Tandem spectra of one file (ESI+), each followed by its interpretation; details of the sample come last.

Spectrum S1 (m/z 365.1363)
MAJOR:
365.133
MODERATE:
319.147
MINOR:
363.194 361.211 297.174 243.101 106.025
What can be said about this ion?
Tentative composition C20H22NaO5+. Another ion of the same compound would help confirm this. RT = 0.8 min

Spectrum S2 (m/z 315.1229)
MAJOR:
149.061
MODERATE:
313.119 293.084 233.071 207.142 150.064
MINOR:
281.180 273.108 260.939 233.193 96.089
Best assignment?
Ion formula C18H19O5+; adduct and structure open. A better scan would help confirm this. RT = 0.9 min

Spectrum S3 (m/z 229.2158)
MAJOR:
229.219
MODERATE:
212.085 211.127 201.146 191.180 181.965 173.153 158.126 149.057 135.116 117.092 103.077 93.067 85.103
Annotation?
Neutral losses: C4H8 to 173.153. Small ions: 117.092 C6H13O2+. Formula: undetermined. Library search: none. RT = 0.9 min

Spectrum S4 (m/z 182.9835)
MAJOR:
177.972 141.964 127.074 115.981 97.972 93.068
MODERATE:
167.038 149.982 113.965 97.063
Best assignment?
Reads as inorganic or metal-containing ion. A better scan would help confirm this. RT = 0.9 min

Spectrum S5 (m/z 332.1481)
MAJOR:
149.059 [C9H9O2+ (*CCOC(=O)c1ccccc1)]
MODERATE:
296.235 267.243 105.036
MINOR:
293.211 291.239 283.089 278.185 258.856 205.981 151.064 150.065 127.078
Annotation?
Diethylene glycol dibenzoate, O=C(OCCOCCOC(=O)c1ccccc1)c1ccccc1; C18H18O5, [M+NH4]+. No standard was run. A better scan would help confirm this. RT = 0.9 min.
Chance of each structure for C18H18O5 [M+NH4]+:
  Diethylene glycol dibenzoate, O=C(OCCOCCOC(=O)c1ccccc1)c1ccccc1 91%
  not listed 9%

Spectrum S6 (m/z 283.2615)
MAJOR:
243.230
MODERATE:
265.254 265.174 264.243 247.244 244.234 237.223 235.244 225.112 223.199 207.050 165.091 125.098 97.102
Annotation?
Tentative composition C18H35O2+. RT = 1.0 min

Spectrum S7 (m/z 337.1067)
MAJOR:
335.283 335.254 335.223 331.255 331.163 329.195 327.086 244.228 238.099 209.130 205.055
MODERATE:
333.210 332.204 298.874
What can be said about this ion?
Tentative composition C18H18NaO5+. Another ion of the same compound would help confirm this. RT = 1.1 min

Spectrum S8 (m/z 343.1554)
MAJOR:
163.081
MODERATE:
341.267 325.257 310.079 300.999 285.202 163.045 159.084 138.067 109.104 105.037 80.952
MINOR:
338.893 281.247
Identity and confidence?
Tentative composition C20H23O5+. A better scan would help confirm this. Some main peaks are unassigned, so the spectrum may be mixed. RT = 1.3 min

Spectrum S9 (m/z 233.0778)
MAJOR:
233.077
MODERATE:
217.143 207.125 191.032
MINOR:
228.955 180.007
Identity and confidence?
Tentative composition C11H14NaO4+. RT = 1.3 min

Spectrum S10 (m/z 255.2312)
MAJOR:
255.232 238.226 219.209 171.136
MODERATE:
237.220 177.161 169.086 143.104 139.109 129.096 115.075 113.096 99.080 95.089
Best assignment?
C16H31O2+; most likely C16H30O2 as [M+H]+. No structure assigned. Some main peaks are unassigned, so the spectrum may be mixed. RT = 1.4 min

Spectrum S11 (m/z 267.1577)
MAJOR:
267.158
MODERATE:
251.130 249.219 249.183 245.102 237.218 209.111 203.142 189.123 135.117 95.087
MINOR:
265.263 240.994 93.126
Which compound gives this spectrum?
Tentative composition C15H23O4+. A better scan would help confirm this. RT = 1.4 min

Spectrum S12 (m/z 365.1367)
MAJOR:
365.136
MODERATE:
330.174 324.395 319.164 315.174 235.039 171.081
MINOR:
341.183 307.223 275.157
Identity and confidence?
Tentative composition C20H22NaO5+. Another ion of the same compound would help confirm this. RT = 1.4 min

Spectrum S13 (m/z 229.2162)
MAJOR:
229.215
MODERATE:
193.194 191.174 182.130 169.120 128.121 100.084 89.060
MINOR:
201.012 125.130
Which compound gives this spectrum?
Tentative composition C14H29O2+. RT = 1.5 min

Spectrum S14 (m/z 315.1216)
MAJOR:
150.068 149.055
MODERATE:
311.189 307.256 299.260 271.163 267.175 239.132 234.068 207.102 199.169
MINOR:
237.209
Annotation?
Tentative composition C18H19O5+. A better scan would help confirm this. Some main peaks are unassigned, so the spectrum may be mixed. RT = 1.5 min

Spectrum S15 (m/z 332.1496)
MAJOR:
149.060 [C9H9O2+]
MODERATE:
314.208 313.203 303.182 281.177 107.072 105.031
MINOR:
315.108 296.203 258.082 211.082 151.135 150.063
Which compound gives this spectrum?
Tentative composition C18H22NO5+. A better scan would help confirm this. RT = 1.5 min

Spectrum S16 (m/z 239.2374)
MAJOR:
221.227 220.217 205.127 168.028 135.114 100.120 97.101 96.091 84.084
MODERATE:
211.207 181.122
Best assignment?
Tentative composition C16H31O+. A better scan would help confirm this. RT = 1.5 min

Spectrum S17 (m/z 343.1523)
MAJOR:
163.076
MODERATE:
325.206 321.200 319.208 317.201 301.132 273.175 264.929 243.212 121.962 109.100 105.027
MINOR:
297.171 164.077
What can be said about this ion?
Tentatively Di(propylene glycol) dibenzoate, CC(COCC(C)OC(=O)c1ccccc1)OC(=O)c1ccccc1 (C20H22O5, [M+H]+). Some main peaks are unassigned, so the spectrum may be mixed. RT = 1.6 min

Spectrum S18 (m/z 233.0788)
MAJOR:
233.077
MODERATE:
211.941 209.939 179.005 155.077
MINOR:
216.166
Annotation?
Tentative composition C11H14NaO4+. A better scan would help confirm this. RT = 1.7 min

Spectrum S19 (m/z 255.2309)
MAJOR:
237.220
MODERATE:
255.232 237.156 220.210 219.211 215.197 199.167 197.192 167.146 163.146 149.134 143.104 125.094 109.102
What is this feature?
C16H31O2+; most likely C16H30O2 as [M+H]+. No structure assigned. Some main peaks are unassigned, so the spectrum may be mixed. RT = 2.0 min

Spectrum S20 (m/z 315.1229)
MAJOR:
149.060 [C9H9O2+]
MODERATE:
303.195 297.144 271.222 263.912 230.140 150.065
MINOR:
313.176 299.277 284.920 105.033 [C7H5O+]
What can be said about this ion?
Tentatively Diethylene glycol dibenzoate, O=C(OCCOCCOC(=O)c1ccccc1)c1ccccc1 (C18H18O5, [M+H]+). RT = 2.0 min.
Chance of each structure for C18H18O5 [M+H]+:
  Diethylene glycol dibenzoate, O=C(OCCOCCOC(=O)c1ccccc1)c1ccccc1 51%
  not listed 49%

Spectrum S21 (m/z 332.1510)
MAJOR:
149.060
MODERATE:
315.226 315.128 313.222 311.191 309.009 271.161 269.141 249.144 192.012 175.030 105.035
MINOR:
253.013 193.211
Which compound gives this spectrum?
Tentative composition C18H22NO5+. A better scan would help confirm this. RT = 2.1 min

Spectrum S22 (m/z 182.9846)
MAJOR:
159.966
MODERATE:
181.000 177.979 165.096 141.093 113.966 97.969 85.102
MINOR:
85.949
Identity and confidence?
Reads as inorganic or metal-containing ion. RT = 2.1 min

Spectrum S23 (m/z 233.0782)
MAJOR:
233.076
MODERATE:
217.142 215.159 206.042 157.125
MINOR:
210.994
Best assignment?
Tentative composition C11H14NaO4+. A better scan would help confirm this. RT = 2.1 min

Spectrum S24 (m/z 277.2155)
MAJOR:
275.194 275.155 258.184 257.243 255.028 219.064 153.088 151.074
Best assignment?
Ion formula C16H30NaO2+; adduct and structure open. Another ion of the same compound would help confirm this. Some main peaks are unassigned, so the spectrum may be mixed. RT = 2.2 min

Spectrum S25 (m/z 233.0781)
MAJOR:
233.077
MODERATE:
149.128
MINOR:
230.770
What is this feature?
Tentative composition C11H14NaO4+. A better scan would help confirm this. RT = 2.5 min

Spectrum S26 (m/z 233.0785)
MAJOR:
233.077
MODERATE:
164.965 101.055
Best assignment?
Tentative composition C11H14NaO4+. A better scan would help confirm this. RT = 2.5 min

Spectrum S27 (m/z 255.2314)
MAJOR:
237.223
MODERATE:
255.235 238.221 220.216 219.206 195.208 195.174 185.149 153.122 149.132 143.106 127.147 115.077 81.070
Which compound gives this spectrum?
C16H31O2+; most likely C16H30O2 as [M+H]+. No structure assigned. RT = 2.6 min

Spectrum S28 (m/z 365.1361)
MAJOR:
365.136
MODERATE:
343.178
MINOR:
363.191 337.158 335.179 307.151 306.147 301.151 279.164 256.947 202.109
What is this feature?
Tentative composition C20H22NaO5+. Another ion of the same compound would help confirm this. RT = 2.6 min

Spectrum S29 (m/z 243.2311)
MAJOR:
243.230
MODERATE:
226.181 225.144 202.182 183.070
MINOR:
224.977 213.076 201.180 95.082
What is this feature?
Tentative composition C15H31O2+. RT = 2.6 min

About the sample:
MS platform: maXis
Run details: run type: blank
Dataset: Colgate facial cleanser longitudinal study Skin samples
Tags: Facial cleanser, skin, temporal
